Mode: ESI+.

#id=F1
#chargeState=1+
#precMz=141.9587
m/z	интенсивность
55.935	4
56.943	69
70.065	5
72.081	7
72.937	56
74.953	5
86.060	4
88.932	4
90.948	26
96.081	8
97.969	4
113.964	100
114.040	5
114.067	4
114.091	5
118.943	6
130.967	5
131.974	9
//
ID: Likely inorganic or metal-containing ion. Retention 117 s.

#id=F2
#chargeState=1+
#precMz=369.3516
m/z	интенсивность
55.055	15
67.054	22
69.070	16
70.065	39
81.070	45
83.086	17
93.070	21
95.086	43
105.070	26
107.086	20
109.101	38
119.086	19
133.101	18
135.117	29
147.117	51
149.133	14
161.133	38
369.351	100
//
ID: By mass alone: 161.133 C12H17+, 149.133 C11H17+, 147.117 C11H15+, 135.117 C10H15+, 133.101 C10H13+, 119.086 C9H11+, 109.101 C8H13+, 107.086 C8H11+, 105.070 C8H9+, 95.086 C7H11+, 93.070 C7H9+, 83.086 C6H11+, 81.070 C6H9+, 70.065 C4H8N+, 69.070 C5H9+, 67.054 C5H7+, 55.055 C4H7+. Commonly read as 70.065 (proline immonium), though other structures fit. Retention 117 s.

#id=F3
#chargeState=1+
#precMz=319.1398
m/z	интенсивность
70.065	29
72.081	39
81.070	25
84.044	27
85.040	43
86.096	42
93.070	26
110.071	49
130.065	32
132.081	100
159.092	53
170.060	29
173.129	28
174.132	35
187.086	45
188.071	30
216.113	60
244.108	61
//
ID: Tentatively NCC(=O)NC(Cc1c[nH]c2ccccc12)C(=O)NCC(=O)O or a related isomer (C15H18N4O4, [M+H]+). Retention 121 s.
Ranked candidates for C15H18N4O4 [M+H]+: NCC(=O)NC(Cc1c[nH]c2ccccc12)C(=O)NCC(=O)O (0.69) | NC(Cc1c[nH]c2ccccc12)C(=O)NCC(=O)NCC(=O)O (0.05) | something else (0.26)
Assigned peaks: 244.108 C13H14N3O2+ (loss of C2H5NO2) | 216.113 C12H14N3O+ | 188.071 C11H10NO2+ | 187.086 C11H11N2O+ | 170.060 C11H8NO+ | 159.092 C10H11N2+ | 132.081 C9H10N+ | 130.065 C9H8N+ | 110.071 C5H8N3+ | 93.070 C7H9+ | 86.096 C5H12N+ | 85.040 C3H5N2O+ | 84.044 C4H6NO+ | 81.070 C6H9+ | 72.081 C4H10N+ | 70.065 C4H8N+

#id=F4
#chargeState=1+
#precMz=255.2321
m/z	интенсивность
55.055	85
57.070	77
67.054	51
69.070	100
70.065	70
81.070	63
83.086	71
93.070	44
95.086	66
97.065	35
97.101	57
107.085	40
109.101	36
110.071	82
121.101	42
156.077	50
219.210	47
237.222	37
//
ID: Neutral losses: H2O to 237.222, 2 H2O to 219.210. By mass alone: 109.101 C8H13+, 97.101 C7H13+, 97.065 C6H9O+, 95.086 C7H11+, 83.086 C6H11+, 81.070 C6H9+, 69.070 C5H9+, 67.054 C5H7+, 57.070 C4H9+, 55.055 C4H7+. Retention 118 s.

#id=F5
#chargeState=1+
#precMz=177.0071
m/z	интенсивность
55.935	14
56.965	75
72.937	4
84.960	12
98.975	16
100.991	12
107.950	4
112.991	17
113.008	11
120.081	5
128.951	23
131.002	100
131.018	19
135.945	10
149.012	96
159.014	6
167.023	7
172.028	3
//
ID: Likely inorganic or metal-containing ion. Retention 118 s.

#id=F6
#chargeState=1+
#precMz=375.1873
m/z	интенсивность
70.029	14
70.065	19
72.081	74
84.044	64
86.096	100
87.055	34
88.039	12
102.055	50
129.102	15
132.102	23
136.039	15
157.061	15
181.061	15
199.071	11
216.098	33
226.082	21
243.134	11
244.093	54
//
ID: Tentatively Asn-Glu-Ile, CCC(C)C(NC(=O)C(CCC(=O)O)NC(=O)C(N)CC(N)=O)C(=O)O or a related isomer (C15H26N4O7, [M+H]+). Retention 120 s.
Ranked candidates for C15H26N4O7 [M+H]+: Asn-Glu-Ile, CCC(C)C(NC(=O)C(CCC(=O)O)NC(=O)C(N)CC(N)=O)C(=O)O (0.34) | Asn-Glu-Leu, CC(C)CC(NC(=O)C(CCC(=O)O)NC(=O)C(N)CC(N)=O)C(=O)O (0.03) | something else (0.63)
Assigned peaks: 244.093 C9H14N3O5+ | 243.134 C11H19N2O4+ | 226.082 C9H12N3O4+ | 216.098 C8H14N3O4+ | 199.071 C8H11N2O4+ | 181.061 C8H9N2O3+ | 157.061 C6H9N2O3+ | 136.039 C7H6NO2+ | 132.102 C6H14NO2+ | 129.102 C6H13N2O+ | 102.055 C4H8NO2+ | 88.039 C3H6NO2+ | 87.055 C3H7N2O+ | 86.096 C5H12N+ | 84.044 C4H6NO+ | 72.081 C4H10N+ | 70.065 C4H8N+ | 70.029 C3H4NO+

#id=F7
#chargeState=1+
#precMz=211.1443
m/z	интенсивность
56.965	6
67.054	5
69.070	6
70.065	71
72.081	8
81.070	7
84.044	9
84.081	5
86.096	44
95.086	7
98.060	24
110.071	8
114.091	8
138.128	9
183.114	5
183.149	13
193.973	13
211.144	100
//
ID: [M+H]+ of C11H18N2O2; probably Cyclo(proline-leucine), CC(C)CC1NC(=O)C2CCCN2C1=O or a near isomer. Retention 117 s.
Ranked candidates for C11H18N2O2 [M+H]+: Cyclo(proline-leucine), CC(C)CC1NC(=O)C2CCCN2C1=O (0.36) | something else (0.64)
Assigned peaks: 211.144 C11H19N2O2+ precursor | 183.149 C10H19N2O+ (loss of CO) | 183.114 C9H15N2O2+ (loss of C2H4) | 138.128 C9H16N+ (loss of C2H3NO2) | 114.091 C6H12NO+ (loss of C5H7NO) | 98.060 C5H8NO+ | 95.086 C7H11+ | 86.096 C5H12N+ | 84.081 C5H10N+ | 84.044 C4H6NO+ | 81.070 C6H9+ | 72.081 C4H10N+ | 70.065 C4H8N+ | 69.070 C5H9+ | 67.054 C5H7+

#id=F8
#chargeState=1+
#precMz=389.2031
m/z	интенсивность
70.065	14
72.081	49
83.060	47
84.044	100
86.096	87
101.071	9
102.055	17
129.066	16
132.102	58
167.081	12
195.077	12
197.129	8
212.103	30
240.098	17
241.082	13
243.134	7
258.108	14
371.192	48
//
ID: Tentatively Gln-Glu-Leu, CC(C)CC(NC(=O)C(CCC(=O)O)NC(=O)C(N)CCC(N)=O)C(=O)O or a related isomer (C16H28N4O7, [M+H]+). Retention 120 s.
Ranked candidates for C16H28N4O7 [M+H]+: Gln-Glu-Leu, CC(C)CC(NC(=O)C(CCC(=O)O)NC(=O)C(N)CCC(N)=O)C(=O)O (0.34) | Gln-Glu-Ile, CCC(C)C(NC(=O)C(CCC(=O)O)NC(=O)C(N)CCC(N)=O)C(=O)O (0.09) | Glu-Gln-Leu, CC(C)CC(NC(=O)C(CCC(N)=O)NC(=O)C(N)CCC(=O)O)C(=O)O (0.08) | something else (0.49)
Assigned peaks: 371.192 C16H27N4O6+ (loss of H2O) | 258.108 C10H16N3O5+ | 243.134 C11H19N2O4+ | 241.082 C10H13N2O5+ | 240.098 C10H14N3O4+ | 212.103 C9H14N3O3+ | 197.129 C10H17N2O2+ | 195.077 C9H11N2O3+ | 167.081 C8H11N2O2+ | 132.102 C6H14NO2+ | 129.066 C5H9N2O2+ | 102.055 C4H8NO2+ | 101.071 C4H9N2O+ | 86.096 C5H12N+ | 84.044 C4H6NO+ | 83.060 C4H7N2+ | 72.081 C4H10N+ | 70.065 C4H8N+

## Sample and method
Sample origin: Mus musculus
MS platform: Q Exactive
Time: 89 days post infection
Material: small intestine contents
Treatment: uninfected control
Method: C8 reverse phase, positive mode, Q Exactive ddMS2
Title: Mice GIMap Small-Intestine Positive
